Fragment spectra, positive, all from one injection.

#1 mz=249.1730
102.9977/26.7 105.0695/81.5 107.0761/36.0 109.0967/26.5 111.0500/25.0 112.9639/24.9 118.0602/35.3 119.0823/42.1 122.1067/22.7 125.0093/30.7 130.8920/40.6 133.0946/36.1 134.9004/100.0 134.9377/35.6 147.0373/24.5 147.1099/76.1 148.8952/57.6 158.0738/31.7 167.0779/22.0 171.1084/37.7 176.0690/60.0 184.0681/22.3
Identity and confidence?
No confident match or formula. Elutes at 1601 s.

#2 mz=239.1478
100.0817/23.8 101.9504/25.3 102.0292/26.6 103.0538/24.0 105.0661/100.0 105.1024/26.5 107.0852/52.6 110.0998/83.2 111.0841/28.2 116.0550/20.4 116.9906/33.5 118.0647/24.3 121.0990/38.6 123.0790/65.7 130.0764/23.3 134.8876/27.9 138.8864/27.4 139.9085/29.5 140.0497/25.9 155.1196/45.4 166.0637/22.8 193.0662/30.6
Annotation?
By mass alone: 107.0852 C8H11+, 105.1024 C4H13N2O+, 105.0661 C3H9N2O2+. Elutes at 1602 s.

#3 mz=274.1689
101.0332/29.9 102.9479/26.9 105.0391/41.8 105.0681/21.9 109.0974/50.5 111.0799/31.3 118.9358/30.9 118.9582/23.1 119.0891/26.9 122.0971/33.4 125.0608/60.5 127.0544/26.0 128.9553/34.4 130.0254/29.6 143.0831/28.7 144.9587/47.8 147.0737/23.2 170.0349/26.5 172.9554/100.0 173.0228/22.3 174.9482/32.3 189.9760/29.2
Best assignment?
Not annotated. Elutes at 1605 s.

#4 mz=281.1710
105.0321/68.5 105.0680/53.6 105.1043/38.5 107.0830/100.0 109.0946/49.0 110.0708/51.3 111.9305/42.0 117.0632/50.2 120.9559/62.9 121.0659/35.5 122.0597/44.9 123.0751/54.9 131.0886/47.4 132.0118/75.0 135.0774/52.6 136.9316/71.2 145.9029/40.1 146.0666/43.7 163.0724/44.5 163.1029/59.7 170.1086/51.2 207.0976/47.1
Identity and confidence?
By mass alone: 110.0708 C5H8N3+. Elutes at 1610 s.

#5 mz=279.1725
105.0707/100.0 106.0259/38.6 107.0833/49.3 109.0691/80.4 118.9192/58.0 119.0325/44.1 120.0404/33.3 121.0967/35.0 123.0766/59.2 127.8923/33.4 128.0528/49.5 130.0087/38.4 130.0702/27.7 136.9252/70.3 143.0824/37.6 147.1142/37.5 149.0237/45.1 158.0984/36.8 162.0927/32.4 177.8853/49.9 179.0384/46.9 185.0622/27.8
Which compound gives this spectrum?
By mass alone: 121.0967 C4H13N2O2+. Elutes at 1614 s.

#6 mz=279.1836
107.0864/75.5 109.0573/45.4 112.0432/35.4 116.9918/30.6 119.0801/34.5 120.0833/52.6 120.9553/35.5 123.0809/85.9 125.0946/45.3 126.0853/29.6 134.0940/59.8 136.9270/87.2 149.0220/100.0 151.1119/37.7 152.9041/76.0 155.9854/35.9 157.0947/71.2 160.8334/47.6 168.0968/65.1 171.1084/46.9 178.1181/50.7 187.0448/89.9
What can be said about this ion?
No annotation. Elutes at 1624 s.

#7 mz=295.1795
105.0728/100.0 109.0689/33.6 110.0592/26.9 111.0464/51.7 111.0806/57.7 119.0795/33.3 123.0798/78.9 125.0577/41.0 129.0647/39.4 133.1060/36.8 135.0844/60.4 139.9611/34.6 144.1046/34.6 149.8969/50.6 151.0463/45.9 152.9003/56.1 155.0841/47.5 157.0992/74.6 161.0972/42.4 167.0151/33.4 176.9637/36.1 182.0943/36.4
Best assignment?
By mass alone: 111.0806 C7H11O+. Elutes at 1631 s.

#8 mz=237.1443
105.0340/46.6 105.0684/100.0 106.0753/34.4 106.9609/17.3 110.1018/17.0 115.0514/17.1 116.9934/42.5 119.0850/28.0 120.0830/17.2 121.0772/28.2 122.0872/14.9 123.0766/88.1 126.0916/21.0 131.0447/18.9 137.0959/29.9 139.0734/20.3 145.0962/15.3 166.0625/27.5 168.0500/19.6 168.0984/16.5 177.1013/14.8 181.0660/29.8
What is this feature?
No annotation. Elutes at 1632 s.

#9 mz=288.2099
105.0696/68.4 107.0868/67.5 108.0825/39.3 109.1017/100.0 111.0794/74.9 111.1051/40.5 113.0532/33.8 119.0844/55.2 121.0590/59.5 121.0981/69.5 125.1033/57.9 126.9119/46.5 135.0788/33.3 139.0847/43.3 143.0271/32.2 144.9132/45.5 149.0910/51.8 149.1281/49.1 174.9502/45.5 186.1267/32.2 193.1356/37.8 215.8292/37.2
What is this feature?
By mass alone: 109.1017 C8H13+. Elutes at 1636 s.

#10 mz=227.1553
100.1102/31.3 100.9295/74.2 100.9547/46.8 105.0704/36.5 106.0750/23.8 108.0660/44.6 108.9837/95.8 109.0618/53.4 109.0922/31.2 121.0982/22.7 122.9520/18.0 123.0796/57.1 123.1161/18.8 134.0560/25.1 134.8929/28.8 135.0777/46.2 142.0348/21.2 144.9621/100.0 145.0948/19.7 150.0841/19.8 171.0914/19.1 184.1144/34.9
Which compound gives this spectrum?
By mass alone: 171.0914 C11H11N2+, 105.0704 C8H9+. Elutes at 1638 s.

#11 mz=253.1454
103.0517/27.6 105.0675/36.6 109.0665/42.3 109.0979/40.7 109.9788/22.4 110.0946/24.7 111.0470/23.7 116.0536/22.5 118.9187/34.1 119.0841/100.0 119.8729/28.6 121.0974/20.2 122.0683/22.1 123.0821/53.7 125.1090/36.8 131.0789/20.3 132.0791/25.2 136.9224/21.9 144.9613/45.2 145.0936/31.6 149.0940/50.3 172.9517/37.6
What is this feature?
Unknown. Elutes at 1651 s.

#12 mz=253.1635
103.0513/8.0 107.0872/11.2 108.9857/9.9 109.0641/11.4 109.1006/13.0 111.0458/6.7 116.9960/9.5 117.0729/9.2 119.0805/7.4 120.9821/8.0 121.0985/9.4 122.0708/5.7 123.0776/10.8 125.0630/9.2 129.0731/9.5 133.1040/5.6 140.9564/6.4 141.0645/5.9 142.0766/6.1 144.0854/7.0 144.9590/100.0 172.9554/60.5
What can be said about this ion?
By mass alone: 122.0708 C6H8N3+. Elutes at 1664 s.

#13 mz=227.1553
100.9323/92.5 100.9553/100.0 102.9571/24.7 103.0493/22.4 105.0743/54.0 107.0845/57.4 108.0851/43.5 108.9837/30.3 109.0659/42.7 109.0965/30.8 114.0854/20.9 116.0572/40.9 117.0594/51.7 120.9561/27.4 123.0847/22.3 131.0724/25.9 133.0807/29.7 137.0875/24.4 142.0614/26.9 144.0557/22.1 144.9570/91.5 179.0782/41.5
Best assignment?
Not annotated. Elutes at 1672 s.

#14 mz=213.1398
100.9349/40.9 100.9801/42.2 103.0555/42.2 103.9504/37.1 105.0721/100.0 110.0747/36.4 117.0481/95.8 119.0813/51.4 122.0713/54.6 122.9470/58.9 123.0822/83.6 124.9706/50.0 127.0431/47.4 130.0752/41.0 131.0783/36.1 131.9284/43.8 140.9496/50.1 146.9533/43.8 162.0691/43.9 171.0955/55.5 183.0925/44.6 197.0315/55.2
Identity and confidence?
Unassigned. Elutes at 1677 s.

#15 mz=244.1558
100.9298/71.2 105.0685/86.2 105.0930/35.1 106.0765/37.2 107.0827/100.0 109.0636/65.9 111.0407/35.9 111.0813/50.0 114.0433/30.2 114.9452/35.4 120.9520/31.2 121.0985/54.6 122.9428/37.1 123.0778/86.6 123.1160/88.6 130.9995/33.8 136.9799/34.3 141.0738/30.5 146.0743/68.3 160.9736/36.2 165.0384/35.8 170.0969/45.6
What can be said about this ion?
By mass alone: 170.0969 C12H12N+. Elutes at 1701 s.

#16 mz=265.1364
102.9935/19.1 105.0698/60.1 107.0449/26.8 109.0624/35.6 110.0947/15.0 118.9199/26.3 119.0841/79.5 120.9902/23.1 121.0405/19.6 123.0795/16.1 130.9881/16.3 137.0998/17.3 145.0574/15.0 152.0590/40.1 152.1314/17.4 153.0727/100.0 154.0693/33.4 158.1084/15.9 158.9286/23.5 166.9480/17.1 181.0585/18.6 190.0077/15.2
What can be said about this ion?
By mass alone: 105.0698 C8H9+. Elutes at 1705 s.

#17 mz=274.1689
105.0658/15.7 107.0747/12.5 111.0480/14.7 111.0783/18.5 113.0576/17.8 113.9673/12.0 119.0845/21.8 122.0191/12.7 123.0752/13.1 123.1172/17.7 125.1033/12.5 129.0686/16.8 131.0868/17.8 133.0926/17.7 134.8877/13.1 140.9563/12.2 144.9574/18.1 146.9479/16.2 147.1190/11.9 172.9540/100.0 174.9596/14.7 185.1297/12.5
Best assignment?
By mass alone: 123.1172 C9H15+. Elutes at 1712 s.

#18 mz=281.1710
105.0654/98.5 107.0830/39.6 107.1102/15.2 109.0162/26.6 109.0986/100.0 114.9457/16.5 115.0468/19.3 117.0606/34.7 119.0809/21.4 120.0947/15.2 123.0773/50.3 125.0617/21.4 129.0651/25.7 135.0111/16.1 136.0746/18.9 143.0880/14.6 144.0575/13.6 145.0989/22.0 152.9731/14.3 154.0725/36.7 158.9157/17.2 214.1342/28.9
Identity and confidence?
By mass alone: 119.0809 C4H11N2O2+, 105.0654 C3H9N2O2+. Elutes at 1713 s.

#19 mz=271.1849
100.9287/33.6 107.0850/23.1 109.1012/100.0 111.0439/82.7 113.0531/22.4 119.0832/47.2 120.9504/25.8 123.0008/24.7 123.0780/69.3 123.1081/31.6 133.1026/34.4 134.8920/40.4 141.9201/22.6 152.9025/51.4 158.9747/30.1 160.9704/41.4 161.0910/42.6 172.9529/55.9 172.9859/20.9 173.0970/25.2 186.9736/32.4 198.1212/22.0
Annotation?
By mass alone: 109.1012 C8H13+, 107.0850 C8H11+. Elutes at 1714 s.

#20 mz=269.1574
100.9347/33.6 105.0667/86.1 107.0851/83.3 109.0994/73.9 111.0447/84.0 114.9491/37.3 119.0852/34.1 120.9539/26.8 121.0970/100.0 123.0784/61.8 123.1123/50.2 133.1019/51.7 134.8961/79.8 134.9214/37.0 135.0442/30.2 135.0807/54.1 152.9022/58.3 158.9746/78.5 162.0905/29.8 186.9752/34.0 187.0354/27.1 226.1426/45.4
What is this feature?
The ion at 135.0807 would be the monomer if this is a proton-bound dimer. By mass alone: 135.0807 C9H11O+, 121.0970 C4H13N2O2+, 119.0852 C9H11+, 107.0851 C8H11+. Elutes at 1727 s.

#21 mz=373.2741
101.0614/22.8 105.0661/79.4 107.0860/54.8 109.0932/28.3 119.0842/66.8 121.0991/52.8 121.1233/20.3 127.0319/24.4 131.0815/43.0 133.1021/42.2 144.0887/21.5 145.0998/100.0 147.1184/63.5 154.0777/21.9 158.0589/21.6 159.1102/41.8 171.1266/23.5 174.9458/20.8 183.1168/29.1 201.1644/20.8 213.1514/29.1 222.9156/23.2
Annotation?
Best ion formula, uncertain: C24H37O3+. Some main peaks are unassigned, so the spectrum may be mixed. Elutes at 1750 s.

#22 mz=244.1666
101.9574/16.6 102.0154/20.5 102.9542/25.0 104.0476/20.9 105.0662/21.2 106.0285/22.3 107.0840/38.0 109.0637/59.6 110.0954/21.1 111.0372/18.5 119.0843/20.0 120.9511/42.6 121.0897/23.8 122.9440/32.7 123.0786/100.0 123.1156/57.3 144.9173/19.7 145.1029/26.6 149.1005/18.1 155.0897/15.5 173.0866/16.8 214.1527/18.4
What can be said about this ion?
By mass alone: 105.0662 C3H9N2O2+. Elutes at 1760 s.

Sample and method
Instrument: 6530 QTOF/MS
Run type: blank
Data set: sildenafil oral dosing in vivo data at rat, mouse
